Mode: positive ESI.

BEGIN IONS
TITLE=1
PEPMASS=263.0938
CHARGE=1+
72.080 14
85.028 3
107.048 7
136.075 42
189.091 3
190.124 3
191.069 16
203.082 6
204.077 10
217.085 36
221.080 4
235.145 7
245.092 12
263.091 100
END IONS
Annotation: Mass differences fit CH2O2 to 217.085. Low-mass fragments fit 85.028 C4H5O2+, 72.080 C4H10N+. RT = 146 s

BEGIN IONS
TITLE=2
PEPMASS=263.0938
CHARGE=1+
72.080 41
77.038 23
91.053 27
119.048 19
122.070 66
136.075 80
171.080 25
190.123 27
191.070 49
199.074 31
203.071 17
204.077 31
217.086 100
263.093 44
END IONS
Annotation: Best ion formula, uncertain: C14H15O5+. The call may need more than this one scan. RT = 146 s.
Assigned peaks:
217.086 C13H13O3+ (loss of CH2O2)
204.077 C12H12O3+•
199.074 C13H11O2+ (loss of CH2O2 + H2O)
191.070 C11H11O3+ (loss of C3H4O2)
171.080 C12H11O+ (loss of C2H4O4)
119.048 C8H7O+
91.053 C7H7+
77.038 C6H5+

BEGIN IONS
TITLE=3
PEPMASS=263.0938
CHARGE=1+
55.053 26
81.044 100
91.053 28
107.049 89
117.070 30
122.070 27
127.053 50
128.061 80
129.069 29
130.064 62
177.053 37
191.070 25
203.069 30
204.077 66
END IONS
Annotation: Best ion formula, uncertain: C14H15O5+. RT = 146 s.
Assigned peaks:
204.077 C12H12O3+•
203.069 C12H11O3+ (loss of C2H4O2)
191.070 C11H11O3+ (loss of C3H4O2)
177.053 C10H9O3+ (loss of C4H6O2)
129.069 C10H9+
128.061 C10H8+•
127.053 C10H7+
107.049 C7H7O+
91.053 C7H7+

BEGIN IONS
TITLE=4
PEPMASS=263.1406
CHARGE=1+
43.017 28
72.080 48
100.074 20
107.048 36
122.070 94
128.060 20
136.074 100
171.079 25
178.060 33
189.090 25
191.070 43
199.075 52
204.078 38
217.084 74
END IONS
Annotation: Low-mass fragments fit 72.080 C4H10N+, 43.017 C2H3O+. RT = 146 s

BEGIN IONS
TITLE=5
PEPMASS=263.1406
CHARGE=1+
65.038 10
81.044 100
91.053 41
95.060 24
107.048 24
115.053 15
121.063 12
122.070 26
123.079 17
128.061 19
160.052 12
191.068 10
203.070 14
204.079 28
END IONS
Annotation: Ion C14H19N2O3+, likely [M+H]+ of C14H18N2O3; structure open. This scan alone may not settle the call. RT = 147 s.
Assigned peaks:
203.070 C12H11O3+ (loss of C2H8N2)
191.068 C11H11O3+ (loss of C3H8N2)
128.061 C10H8+•
123.079 C8H11O+
121.063 C8H9O+
115.053 C9H7+
107.048 C7H7O+
95.060 C5H7N2+
91.053 C7H7+
81.044 C4H5N2+
65.038 C5H5+

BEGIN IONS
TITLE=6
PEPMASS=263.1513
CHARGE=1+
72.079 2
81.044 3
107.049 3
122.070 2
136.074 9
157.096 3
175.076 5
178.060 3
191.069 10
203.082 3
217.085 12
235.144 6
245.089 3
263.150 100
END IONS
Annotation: Low-mass fragments fit 81.044 C4H5N2+, 72.079 C4H10N+. RT = 147 s

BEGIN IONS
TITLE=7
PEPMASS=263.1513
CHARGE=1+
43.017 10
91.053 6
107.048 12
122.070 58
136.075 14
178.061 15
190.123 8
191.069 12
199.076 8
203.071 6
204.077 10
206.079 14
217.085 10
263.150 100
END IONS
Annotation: Ranked ion formulas (unconfirmed): C13H19N4O2+ (score 0.21, explains 63%). Low-mass fragments fit 43.017 C2H3O+. RT = 147 s

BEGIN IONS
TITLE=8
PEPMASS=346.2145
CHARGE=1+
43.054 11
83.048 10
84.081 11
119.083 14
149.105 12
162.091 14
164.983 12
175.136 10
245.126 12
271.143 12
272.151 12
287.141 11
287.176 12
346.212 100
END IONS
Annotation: Low-mass fragments fit 84.081 C5H10N+, 43.054 C3H7+. Often a marker: 84.081 (lysine or pipecolate immonium); isomers are possible. RT = 147 s

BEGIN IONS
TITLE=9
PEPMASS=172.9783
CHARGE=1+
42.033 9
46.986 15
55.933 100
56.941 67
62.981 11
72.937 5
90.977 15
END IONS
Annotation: Likely inorganic or metal-containing ion. RT = 149 s

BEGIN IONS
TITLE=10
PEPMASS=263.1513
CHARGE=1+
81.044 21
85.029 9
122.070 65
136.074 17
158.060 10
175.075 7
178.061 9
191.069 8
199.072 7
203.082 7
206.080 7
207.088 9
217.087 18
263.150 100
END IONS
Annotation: Ranked ion formulas (unconfirmed): C13H19N4O2+ (score 0.10, explains 68%). Low-mass fragments fit 85.029 C4H5O2+, 81.044 C4H5N2+. RT = 150 s

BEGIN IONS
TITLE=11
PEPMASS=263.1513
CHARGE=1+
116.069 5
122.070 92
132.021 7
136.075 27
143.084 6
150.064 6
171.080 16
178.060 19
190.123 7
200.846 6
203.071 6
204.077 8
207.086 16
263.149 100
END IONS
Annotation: Ranked ion formulas (unconfirmed): C13H19N4O2+ (score 0.27, explains 78%). Mass differences fit C4H8 to 207.086. Low-mass fragments fit 143.084 C11H11+, 136.075 C8H10NO+. Often a marker: 136.075 (tyrosine immonium); isomers are possible. RT = 151 s

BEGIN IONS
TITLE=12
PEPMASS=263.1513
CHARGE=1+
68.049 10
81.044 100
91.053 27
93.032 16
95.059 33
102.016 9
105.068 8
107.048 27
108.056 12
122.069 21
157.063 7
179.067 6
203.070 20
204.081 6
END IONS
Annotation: Ranked ion formulas (unconfirmed): C13H19N4O2+ (score 0.23, explains 87%). Low-mass fragments fit 105.068 C8H9+, 95.059 C5H7N2+, 91.053 C7H7+, 81.044 C4H5N2+, 68.049 C4H6N+. Often a marker: 91.053 (benzyl or tropylium); isomers are possible. RT = 151 s

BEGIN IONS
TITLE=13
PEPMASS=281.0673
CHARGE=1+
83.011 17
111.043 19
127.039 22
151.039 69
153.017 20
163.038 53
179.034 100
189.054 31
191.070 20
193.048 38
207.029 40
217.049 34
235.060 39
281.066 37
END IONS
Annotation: Ion C13H13O7+, likely [M+H]+ of C13H12O7; structure open. RT = 152 s.
Assigned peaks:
281.066 precursor
235.060 C12H11O5+ (loss of CH2O2)
193.048 C10H9O4+ (loss of C3H4O3)
191.070 C11H11O3+ (loss of C2H2O4)
189.054 C11H9O3+ (loss of C2H4O4)
163.038 C9H7O3+
153.017 C7H5O4+
127.039 C6H7O3+
111.043 C6H7O2+

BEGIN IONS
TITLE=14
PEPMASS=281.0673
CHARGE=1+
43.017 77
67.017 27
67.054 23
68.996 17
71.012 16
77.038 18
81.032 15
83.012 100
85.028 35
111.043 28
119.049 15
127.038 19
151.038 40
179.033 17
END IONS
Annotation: Ion C13H13O7+, likely [M+H]+ of C13H12O7; structure open. RT = 152 s.
Assigned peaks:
179.033 C9H7O4+
151.038 C8H7O3+
127.038 C6H7O3+
119.049 C8H7O+
111.043 C6H7O2+
85.028 C4H5O2+
83.012 C4H3O2+
81.032 C5H5O+
77.038 C6H5+
71.012 C3H3O2+
68.996 C3HO2+
67.054 C5H7+
67.017 C4H3O+
43.017 C2H3O+

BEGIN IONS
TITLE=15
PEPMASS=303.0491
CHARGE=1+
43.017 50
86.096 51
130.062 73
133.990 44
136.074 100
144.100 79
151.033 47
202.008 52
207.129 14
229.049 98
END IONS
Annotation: Low-mass fragments fit 86.096 C5H12N+, 43.017 C2H3O+. Often a marker: 86.096 (leucine or isoleucine immonium); isomers are possible. RT = 154 s

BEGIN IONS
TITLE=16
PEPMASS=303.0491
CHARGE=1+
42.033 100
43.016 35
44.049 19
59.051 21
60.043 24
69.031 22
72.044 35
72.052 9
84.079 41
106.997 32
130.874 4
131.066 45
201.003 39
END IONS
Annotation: Low-mass fragments fit 72.044 C3H6NO+, 44.049 C2H6N+, 42.033 C2H4N+. RT = 155 s

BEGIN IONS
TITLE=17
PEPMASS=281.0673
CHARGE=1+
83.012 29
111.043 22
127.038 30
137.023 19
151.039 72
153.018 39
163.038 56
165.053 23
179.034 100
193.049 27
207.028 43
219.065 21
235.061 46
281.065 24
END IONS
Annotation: Ion C13H13O7+, likely [M+H]+ of C13H12O7; structure open. RT = 155 s.
Assigned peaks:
281.065 precursor
219.065 C12H11O4+ (loss of CH2O3)
207.028 C10H7O5+ (loss of C3H6O2)
193.049 C10H9O4+ (loss of C3H4O3)
165.053 C9H9O3+
163.038 C9H7O3+
151.039 C8H7O3+
137.023 C7H5O3+
127.038 C6H7O3+
111.043 C6H7O2+
83.012 C4H3O2+

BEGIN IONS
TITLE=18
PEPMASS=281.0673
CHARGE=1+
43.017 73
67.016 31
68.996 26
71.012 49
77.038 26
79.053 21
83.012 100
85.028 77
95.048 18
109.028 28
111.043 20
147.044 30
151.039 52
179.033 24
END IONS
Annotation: Ion C13H13O7+, likely [M+H]+ of C13H12O7; structure open. RT = 156 s.
Assigned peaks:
179.033 C9H7O4+
151.039 C8H7O3+
147.044 C9H7O2+
111.043 C6H7O2+
109.028 C6H5O2+
95.048 C6H7O+
85.028 C4H5O2+
83.012 C4H3O2+
79.053 C6H7+
77.038 C6H5+
71.012 C3H3O2+
68.996 C3HO2+
67.016 C4H3O+
43.017 C2H3O+

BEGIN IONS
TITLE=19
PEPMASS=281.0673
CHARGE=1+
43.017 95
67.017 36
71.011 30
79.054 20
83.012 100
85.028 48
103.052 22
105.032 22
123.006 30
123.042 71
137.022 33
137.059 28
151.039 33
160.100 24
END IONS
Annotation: Ion C13H13O7+, likely [M+H]+ of C13H12O7; structure open. RT = 158 s.
Assigned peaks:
137.059 C8H9O2+
137.022 C7H5O3+
123.042 C7H7O2+
105.032 C7H5O+
85.028 C4H5O2+
83.012 C4H3O2+
79.054 C6H7+
71.011 C3H3O2+
67.017 C4H3O+
43.017 C2H3O+

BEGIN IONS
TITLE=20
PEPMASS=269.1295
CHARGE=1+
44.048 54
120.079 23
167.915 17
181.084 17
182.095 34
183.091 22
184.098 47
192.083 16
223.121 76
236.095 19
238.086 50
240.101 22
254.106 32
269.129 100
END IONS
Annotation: Mass differences fit CH2O2 to 223.121. Low-mass fragments fit 44.048 C2H6N+. RT = 158 s

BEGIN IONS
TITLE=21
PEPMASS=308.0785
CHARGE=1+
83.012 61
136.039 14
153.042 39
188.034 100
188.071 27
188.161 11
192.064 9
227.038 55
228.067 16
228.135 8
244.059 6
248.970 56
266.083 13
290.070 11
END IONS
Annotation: Best ion formula, uncertain: C14H14NO7+. RT = 159 s.
Assigned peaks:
244.059 C13H10NO4+ (loss of CH2O2 + H2O)
192.064 C10H10NO3+
188.034 C10H6NO3+
153.042 C7H7NO3+•
136.039 C7H6NO2+
83.012 C4H3O2+

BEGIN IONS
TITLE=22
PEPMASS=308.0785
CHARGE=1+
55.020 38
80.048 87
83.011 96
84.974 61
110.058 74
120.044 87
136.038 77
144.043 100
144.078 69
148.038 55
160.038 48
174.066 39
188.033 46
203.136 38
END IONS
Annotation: Ion C14H14NO7+, likely [M+H]+ of C14H13NO7; structure open. This scan alone may not settle the call. RT = 159 s.
Assigned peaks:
188.033 C10H6NO3+
174.066 C11H10O2+•
160.038 C9H6NO2+
148.038 C8H6NO2+
144.043 C9H6NO+
136.038 C7H6NO2+
120.044 C7H6NO+
83.011 C4H3O2+
80.048 C5H6N+

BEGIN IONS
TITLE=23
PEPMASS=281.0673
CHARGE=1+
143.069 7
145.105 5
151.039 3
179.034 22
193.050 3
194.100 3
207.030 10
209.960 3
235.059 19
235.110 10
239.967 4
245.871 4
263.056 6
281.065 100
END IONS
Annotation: Best ion formula, uncertain: C13H13O7+. RT = 160 s

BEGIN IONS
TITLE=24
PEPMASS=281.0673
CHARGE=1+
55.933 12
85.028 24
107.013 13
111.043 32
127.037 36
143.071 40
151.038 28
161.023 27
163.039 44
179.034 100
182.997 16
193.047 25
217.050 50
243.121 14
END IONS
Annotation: Best ion formula, uncertain: C13H13O7+. RT = 160 s

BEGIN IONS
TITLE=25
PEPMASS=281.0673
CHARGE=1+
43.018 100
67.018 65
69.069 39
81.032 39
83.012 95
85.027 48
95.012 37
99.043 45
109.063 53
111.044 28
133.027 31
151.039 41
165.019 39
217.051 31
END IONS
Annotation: Best ion formula, uncertain: C13H13O7+. RT = 160 s.
Assigned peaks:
151.039 C8H7O3+
133.027 C8H5O2+
111.044 C6H7O2+
109.063 C7H9O+
99.043 C5H7O2+
95.012 C5H3O2+
85.027 C4H5O2+
83.012 C4H3O2+
69.069 C5H9+
67.018 C4H3O+
43.018 C2H3O+

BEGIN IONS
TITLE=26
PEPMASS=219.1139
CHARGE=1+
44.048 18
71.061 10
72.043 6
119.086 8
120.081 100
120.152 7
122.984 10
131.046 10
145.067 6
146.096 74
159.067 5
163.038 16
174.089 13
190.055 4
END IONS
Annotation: Ion formula C12H15N2O2+; adduct and structure open. Likely class: Carboxylic acids and derivatives. This scan alone may not settle the call. RT = 160 s.
Possible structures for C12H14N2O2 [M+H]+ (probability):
Cyclo(L-Phe-Ala), CC1NC(=O)C(Cc2ccccc2)NC1=O: 0.41
not listed: 0.59
Assigned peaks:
146.096 C10H12N+ (loss of C2H3NO2)
120.081 C8H10N+ (loss of C4H5NO2)
72.043 C3H6NO+
44.048 C2H6N+

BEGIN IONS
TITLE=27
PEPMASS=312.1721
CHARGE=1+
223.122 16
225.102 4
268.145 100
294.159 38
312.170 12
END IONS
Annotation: Ion formula C18H22N3O2+; adduct and structure open. RT = 160 s

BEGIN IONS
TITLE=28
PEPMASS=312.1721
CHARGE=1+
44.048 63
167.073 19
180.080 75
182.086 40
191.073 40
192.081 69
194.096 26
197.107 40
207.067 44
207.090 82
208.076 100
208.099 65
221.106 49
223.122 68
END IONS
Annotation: Ion formula C18H22N3O2+; adduct and structure open. RT = 161 s.
Assigned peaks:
223.122 C15H15N2+ (loss of C3H7NO2)
221.106 C15H13N2+ (loss of C3H9NO2)
208.099 C14H12N2+•
207.090 C14H11N2+
207.067 C14H9NO+•
197.107 C13H13N2+
192.081 C14H10N+
180.080 C13H10N+
44.048 C2H6N+

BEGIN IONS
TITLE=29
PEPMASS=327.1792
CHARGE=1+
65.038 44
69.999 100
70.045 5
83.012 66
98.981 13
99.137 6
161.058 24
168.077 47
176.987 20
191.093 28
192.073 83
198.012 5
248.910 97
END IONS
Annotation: Low-mass fragments fit 83.012 C4H3O2+, 65.038 C5H5+. RT = 161 s

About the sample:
Source: Aspergillus parvulus
Mass spectrometer: 6545 Q-TOF LC/MS
Strain: IBT 22039
Medium: potato dextrose agar
Setting: agar plate screening
Title: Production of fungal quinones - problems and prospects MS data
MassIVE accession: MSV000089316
